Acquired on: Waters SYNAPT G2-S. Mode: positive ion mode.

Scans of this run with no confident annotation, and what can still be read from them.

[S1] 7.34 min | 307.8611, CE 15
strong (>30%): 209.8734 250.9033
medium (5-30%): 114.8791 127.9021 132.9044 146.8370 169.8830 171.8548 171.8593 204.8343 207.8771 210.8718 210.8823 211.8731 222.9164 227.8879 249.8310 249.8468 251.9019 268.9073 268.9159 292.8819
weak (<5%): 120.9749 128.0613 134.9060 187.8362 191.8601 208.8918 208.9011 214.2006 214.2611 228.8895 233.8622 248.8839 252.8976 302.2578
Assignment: Likely inorganic or metal-containing ion.

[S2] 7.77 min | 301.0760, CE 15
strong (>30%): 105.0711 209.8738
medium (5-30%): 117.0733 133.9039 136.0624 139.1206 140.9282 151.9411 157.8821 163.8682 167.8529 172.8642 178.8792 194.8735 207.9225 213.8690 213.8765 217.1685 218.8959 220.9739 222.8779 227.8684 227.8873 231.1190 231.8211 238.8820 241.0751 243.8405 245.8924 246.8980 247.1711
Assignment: Best ion formula, uncertain: C18H15NaOP+. This ion alone may not settle the call. Much of the strong signal is not assigned to this ion. The spectrum may be mixed.

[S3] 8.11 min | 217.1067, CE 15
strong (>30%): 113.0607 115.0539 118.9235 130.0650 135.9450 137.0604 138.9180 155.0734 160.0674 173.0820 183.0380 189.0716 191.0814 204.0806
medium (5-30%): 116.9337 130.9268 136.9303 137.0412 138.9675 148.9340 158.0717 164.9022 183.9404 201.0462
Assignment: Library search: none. No formula scored well.

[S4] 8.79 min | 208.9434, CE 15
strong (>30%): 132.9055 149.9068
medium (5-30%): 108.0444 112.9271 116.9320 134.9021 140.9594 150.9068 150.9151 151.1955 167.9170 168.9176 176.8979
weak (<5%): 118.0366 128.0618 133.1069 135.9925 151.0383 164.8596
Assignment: Likely inorganic or metal-containing ion.

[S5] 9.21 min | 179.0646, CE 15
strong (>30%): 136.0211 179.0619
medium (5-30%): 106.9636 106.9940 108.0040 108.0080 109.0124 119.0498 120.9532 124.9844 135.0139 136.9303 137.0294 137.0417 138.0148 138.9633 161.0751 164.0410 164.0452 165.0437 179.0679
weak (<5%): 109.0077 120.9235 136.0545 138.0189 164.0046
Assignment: Best ion formula, uncertain: C9H11N2S+. This spectrum alone may not be enough to confirm it.
Structure candidates for C9H10N2S [M+H]+, most likely first: N,N-dimethyl-1,3-benzothiazol-2-amine, CN(C)c1nc2ccccc2s1 0.47 | none of these 0.53
Peak assignments: 179.0619 = C9H11N2S+ (precursor) | 164.0410 = C8H8N2S+• | 137.0417 = C8H9S+ (CH2N2 lost) | 137.0294 = C7H7NS+• | 136.0211 = C7H6NS+ (C2H5N lost) | 135.0139 = C7H5NS+•

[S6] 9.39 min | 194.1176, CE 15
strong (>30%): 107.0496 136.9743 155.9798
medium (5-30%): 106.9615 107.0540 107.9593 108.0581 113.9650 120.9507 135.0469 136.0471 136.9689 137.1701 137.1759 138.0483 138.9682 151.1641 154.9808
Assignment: Best ion formula, uncertain: C11H16NO2+. This spectrum alone may not be enough to confirm it. Much of the strong signal is not assigned to this ion.

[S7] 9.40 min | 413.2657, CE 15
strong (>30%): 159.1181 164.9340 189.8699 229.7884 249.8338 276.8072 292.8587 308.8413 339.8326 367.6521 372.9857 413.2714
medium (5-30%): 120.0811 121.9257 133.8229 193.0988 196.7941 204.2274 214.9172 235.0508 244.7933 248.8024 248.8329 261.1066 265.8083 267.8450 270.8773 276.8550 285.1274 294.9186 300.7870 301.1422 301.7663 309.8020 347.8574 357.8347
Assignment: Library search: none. No formula scored well. The spectrum may be mixed.

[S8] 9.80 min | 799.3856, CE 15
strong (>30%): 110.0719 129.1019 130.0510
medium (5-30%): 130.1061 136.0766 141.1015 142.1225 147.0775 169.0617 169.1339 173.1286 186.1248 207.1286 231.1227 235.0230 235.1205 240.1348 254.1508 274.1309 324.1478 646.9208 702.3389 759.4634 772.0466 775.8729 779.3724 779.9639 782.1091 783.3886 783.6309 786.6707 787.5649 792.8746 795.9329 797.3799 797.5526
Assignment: Likely multiply charged ion. This ion alone may not settle the call. The spectrum may be mixed.
